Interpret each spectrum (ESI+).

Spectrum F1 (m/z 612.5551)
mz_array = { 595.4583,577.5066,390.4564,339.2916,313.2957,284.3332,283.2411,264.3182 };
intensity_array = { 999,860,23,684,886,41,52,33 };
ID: The ion is C37H74NO5+. Retention time: 23.3 min.

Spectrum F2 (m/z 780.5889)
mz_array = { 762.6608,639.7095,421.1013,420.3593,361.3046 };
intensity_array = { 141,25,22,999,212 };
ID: Tentative composition C45H83NO7P+. This scan alone may not settle the call. Estimated probability 0.88. Retention time: 23.1 min.
Annotated peaks: m/z 420.3593 C23H51NO3P+

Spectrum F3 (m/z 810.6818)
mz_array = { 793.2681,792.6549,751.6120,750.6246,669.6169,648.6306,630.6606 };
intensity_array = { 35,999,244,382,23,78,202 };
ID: Tentative composition C48H92NO8+. This scan alone may not settle the call. Retention time: 23.5 min.

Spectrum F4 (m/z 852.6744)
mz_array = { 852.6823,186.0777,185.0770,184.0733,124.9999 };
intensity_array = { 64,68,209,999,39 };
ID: Probably PC O-42:5, C50H92NO7P, as [M+H]+. What was isolated is the M+2 isotope of that ion. Estimated probability 0.74. Retention time: 23.0 min.

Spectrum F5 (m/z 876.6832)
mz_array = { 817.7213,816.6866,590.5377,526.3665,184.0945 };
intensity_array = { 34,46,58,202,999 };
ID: Tentative composition C52H95NO7P+. This scan alone may not settle the call. Retention time: 23.8 min.

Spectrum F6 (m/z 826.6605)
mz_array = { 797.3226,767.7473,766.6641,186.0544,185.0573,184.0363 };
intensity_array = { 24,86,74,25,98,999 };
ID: Tentative composition C48H91NO7P+. What was isolated is the M+2 isotope of that ion. Estimated probability 0.51. Retention time: 23.1 min.

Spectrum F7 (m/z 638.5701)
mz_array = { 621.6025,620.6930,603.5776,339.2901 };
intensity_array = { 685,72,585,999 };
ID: Likely formula C39H72O5 ([M+NH4]+, ion C39H76NO5+). Much of the strong signal is not assigned to this ion. Retention time: 23.4 min.

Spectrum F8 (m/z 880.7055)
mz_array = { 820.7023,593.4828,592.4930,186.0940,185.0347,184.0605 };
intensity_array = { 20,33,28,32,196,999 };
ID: Tentatively the lipid PC O-44:5 (C52H96NO7P, [M+H]+). What was isolated is the M+2 isotope of that ion. Estimated probability 0.57. Retention time: 23.9 min.

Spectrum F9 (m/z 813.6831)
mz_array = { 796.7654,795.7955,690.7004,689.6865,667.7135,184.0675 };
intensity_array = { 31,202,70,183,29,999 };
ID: Tentative composition C47H94N2O6P+. Retention time: 23.0 min.

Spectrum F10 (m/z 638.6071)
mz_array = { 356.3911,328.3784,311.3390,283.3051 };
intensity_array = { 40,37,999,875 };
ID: Tentative composition C40H80NO4+. This scan alone may not settle the call. Much of the strong signal is not assigned to this ion. Retention time: 23.9 min.

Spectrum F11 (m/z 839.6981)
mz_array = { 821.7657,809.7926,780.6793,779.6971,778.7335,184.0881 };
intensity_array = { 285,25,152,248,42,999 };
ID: Likely formula C49H95N2O6P ([M+H]+, ion C49H96N2O6P+). This scan alone may not settle the call. Estimated probability 0.86. Retention time: 23.4 min.

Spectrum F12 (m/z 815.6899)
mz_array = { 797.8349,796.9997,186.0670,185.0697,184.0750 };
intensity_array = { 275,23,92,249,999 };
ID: Tentatively the lipid SM 42:2;O2 (C47H93N2O6P, [M+H]+). What was isolated is the M+2 isotope of that ion. Estimated probability 0.51. Retention time: 23.4 min.

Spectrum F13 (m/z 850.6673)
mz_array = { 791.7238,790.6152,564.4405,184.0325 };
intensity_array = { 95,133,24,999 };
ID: Tentative composition C50H93NO7P+. This scan alone may not settle the call. Retention time: 23.1 min.

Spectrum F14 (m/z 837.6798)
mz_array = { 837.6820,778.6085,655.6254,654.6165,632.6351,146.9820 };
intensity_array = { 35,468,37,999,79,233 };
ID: Probably SM 42:1;O2, C47H95N2O6P, as [M+Na]+. Estimated probability 0.83. Retention time: 23.6 min.
Annotated peaks: m/z 837.6820 C47H95N2NaO6P+ precursor; m/z 778.6085 C44H86NNaO6P+ (C3H9N lost); m/z 632.6351 C42H82NO2+; m/z 146.9820 C2H5NaO4P+

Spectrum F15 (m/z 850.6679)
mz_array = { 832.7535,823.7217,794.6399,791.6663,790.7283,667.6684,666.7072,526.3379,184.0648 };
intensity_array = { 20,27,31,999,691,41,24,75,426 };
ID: Tentative composition C50H93NO7P+. This scan alone may not settle the call. Estimated probability 0.71. Retention time: 23.9 min.
Annotated peaks: m/z 791.6663 C49H92O5P+ (CHNO2 lost)

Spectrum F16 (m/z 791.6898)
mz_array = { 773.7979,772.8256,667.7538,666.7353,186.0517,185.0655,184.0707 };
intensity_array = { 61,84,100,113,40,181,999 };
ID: Tentative composition C45H94N2O6P+. What was isolated is the M+2 isotope of that ion. Retention time: 23.6 min.

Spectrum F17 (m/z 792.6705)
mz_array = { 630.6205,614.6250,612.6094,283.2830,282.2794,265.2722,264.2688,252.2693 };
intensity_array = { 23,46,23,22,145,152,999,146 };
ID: Tentatively the lipid HexCer 42:2;O2 (C48H91NO8, [M+H-H2O]+). Estimated probability 0.70. Retention time: 23.5 min.
Annotated peaks: m/z 614.6250 C42H80NO+; m/z 282.2794 C18H36NO+; m/z 264.2688 C18H34N+; m/z 252.2693 C17H34N+

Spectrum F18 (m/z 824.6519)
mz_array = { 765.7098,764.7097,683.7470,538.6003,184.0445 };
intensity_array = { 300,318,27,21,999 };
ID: Tentative composition C48H91NO7P+. Retention time: 23.1 min.

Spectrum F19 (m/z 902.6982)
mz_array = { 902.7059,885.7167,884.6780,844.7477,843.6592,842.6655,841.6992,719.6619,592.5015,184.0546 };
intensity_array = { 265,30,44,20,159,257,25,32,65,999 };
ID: Tentative composition C54H97NO7P+. This scan alone may not settle the call. Much of the strong signal is not assigned to this ion. Retention time: 23.6 min.

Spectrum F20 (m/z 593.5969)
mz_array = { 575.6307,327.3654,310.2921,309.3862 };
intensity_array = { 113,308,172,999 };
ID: The ion is C38H77N2O2+. This scan alone may not settle the call. Much of the strong signal is not assigned to this ion. Retention time: 23.9 min.

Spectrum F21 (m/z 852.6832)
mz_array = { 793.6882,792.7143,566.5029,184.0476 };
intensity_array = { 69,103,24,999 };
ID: Tentative composition C50H95NO7P+. This scan alone may not settle the call. Much of the strong signal is not assigned to this ion. Retention time: 24.0 min.

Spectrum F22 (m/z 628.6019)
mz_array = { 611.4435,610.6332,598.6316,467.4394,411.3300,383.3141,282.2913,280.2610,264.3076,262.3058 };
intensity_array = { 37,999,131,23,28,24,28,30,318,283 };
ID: Reads as inorganic or metal-containing ion. Estimated probability 0.80. Retention time: 23.7 min.

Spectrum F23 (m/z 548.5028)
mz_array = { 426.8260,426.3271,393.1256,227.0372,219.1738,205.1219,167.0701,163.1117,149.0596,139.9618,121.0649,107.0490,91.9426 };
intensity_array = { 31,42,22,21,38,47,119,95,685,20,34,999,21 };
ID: Likely Irganox 1076, CCCCCCCCCCCCCCCCCCOC(=O)CCc1cc(C(C)(C)C)c(O)c(C(C)(C)C)c1 or a close isomer (C35H62O3, [M+NH4]+). Estimated probability 0.81. Retention time: 23.4 min.
Annotated peaks: m/z 205.1219 C13H17O2+; m/z 167.0701 C9H11O3+; m/z 163.1117 C11H15O+; m/z 149.0596 C9H9O2+; m/z 107.0490 C7H7O+
Ranked candidates for C35H62O3 [M+NH4]+: Irganox 1076, CCCCCCCCCCCCCCCCCCOC(=O)CCc1cc(C(C)(C)C)c(O)c(C(C)(C)C)c1: 0.81; none of these: 0.19

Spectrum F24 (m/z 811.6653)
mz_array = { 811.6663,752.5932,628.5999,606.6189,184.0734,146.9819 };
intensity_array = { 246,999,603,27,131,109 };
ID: Probably SM 40:0;O2, C45H93N2O6P, as [M+Na]+. Estimated probability 0.77. Retention time: 23.7 min.
Annotated peaks: m/z 811.6663 C45H93N2NaO6P+ precursor; m/z 752.5932 C42H84NNaO6P+ (C3H9N lost); m/z 146.9819 C2H5NaO4P+

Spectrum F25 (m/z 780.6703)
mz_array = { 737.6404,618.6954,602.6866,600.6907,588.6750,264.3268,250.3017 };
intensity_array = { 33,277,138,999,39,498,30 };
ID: The ion is C47H90NO7+. This scan alone may not settle the call. Much of the strong signal is not assigned to this ion. Retention time: 24.0 min.

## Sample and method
Species: Homo sapiens
Mass spectrometer: LTQ Velos ETD
Sample: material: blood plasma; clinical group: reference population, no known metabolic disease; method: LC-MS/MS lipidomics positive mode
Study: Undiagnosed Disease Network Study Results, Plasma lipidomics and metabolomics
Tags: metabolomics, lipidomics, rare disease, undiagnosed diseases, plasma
